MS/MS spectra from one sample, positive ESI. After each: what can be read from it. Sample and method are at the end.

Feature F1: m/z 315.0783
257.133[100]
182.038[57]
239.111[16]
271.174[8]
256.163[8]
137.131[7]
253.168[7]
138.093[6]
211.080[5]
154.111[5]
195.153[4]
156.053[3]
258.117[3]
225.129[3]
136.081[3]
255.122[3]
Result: Tentative composition C10H16N2NaO8+. A better scan would help confirm this. Some main peaks are unassigned, so the spectrum may be mixed. Observed at 2.1 min.

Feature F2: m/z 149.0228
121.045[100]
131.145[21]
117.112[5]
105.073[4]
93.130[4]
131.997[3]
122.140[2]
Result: Tentative composition C8H5O3+. A better scan would help confirm this. Some main peaks are unassigned, so the spectrum may be mixed. Observed at 7.3 min.

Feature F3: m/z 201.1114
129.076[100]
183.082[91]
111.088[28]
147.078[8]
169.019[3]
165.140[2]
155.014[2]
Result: Tentative composition C10H17O4+. A better scan would help confirm this. Some main peaks are unassigned, so the spectrum may be mixed. Observed at 6.4 min.

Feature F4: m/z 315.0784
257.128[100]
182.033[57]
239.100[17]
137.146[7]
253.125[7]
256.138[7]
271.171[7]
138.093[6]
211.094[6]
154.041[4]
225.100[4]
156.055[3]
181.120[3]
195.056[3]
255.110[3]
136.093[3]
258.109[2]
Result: Tentative composition C10H16N2NaO8+. A better scan would help confirm this. Some main peaks are unassigned, so the spectrum may be mixed. Observed at 2.7 min.

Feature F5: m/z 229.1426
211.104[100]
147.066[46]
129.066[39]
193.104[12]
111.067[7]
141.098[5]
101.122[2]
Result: Tentative composition C12H21O4+. A better scan would help confirm this. Some main peaks are unassigned, so the spectrum may be mixed. Observed at 7.4 min.

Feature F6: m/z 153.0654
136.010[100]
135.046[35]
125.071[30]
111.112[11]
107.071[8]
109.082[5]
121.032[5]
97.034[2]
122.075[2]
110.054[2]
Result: Tentative composition C7H9N2O2+. A better scan would help confirm this. Some main peaks are unassigned, so the spectrum may be mixed. Observed at 7.7 min.

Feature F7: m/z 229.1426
211.134[100] (C12H19O3+ (loss of H2O))
147.065[44] (C6H11O4+ (loss of C6H10))
129.091[36] (C7H13O2+ (loss of C5H8O2))
142.118[13]
193.115[13]
111.073[7]
83.083[5]
141.070[4]
101.106[3]
Result: Tentative composition C12H21O4+. A better scan would help confirm this. Estimated probability 0.70. Observed at 4.8 min.

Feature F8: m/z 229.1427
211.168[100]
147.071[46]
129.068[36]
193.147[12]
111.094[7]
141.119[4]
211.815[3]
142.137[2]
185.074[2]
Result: Tentative composition C12H21O4+. A better scan would help confirm this. Some main peaks are unassigned, so the spectrum may be mixed. Observed at 7.8 min.

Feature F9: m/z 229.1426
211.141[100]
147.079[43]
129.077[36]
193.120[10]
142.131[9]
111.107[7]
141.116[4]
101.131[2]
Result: Tentative composition C12H21O4+. A better scan would help confirm this. Some main peaks are unassigned, so the spectrum may be mixed. Observed at 6.2 min.

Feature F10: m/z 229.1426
211.134[100] (C12H19O3+ (loss of H2O))
147.110[45]
129.114[36]
193.204[11]
111.068[6]
141.135[5]
142.155[4]
Result: Tentative composition C12H21O4+. A better scan would help confirm this. Estimated probability 0.84. Observed at 6.9 min.

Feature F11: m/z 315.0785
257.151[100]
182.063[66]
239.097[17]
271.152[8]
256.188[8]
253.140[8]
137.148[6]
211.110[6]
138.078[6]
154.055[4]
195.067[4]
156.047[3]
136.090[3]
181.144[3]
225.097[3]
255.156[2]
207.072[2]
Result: Tentative composition C10H16N2NaO8+. A better scan would help confirm this. Some main peaks are unassigned, so the spectrum may be mixed. Observed at 3.1 min.

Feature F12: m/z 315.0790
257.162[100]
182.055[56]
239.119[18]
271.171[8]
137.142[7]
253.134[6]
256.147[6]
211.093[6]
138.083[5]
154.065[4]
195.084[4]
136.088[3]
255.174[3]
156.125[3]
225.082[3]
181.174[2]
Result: Tentative composition C10H16N2NaO8+. A better scan would help confirm this. Some main peaks are unassigned, so the spectrum may be mixed. Observed at 4.8 min.

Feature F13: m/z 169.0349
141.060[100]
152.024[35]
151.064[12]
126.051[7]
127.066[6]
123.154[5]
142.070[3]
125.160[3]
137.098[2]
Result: Tentative composition C5H5N4O3+. A better scan would help confirm this. Some main peaks are unassigned, so the spectrum may be mixed. Observed at 3.8 min.

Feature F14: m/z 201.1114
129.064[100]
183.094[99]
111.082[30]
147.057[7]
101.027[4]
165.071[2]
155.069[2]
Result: Tentative composition C10H17O4+. A better scan would help confirm this. Some main peaks are unassigned, so the spectrum may be mixed. Observed at 5.1 min.

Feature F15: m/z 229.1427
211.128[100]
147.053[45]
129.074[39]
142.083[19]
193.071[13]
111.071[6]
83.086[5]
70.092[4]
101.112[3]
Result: Tentative composition C12H21O4+. A better scan would help confirm this. Some main peaks are unassigned, so the spectrum may be mixed. Observed at 5.4 min.

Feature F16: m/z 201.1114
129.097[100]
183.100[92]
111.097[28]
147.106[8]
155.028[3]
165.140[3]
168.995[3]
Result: Tentative composition C10H17O4+. A better scan would help confirm this. Some main peaks are unassigned, so the spectrum may be mixed. Observed at 6.9 min.

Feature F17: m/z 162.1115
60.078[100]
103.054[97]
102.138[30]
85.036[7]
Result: Ion formula C7H16NO3+; adduct and structure open. A better scan would help confirm this. Some main peaks are unassigned, so the spectrum may be mixed. Observed at 2.2 min.

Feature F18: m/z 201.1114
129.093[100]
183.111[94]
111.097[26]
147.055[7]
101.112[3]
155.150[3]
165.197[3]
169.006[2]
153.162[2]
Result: Tentative composition C10H17O4+. A better scan would help confirm this. Some main peaks are unassigned, so the spectrum may be mixed. Observed at 7.4 min.

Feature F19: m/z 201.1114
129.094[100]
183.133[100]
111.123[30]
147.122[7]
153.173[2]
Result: Tentative composition C10H17O4+. A better scan would help confirm this. Some main peaks are unassigned, so the spectrum may be mixed. Observed at 5.4 min.

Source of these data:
Source: Homo sapiens
Mass spectrometer: LTQ Orbitrap Velos (Thermo Scientific)
Material: maternal plasma
Title: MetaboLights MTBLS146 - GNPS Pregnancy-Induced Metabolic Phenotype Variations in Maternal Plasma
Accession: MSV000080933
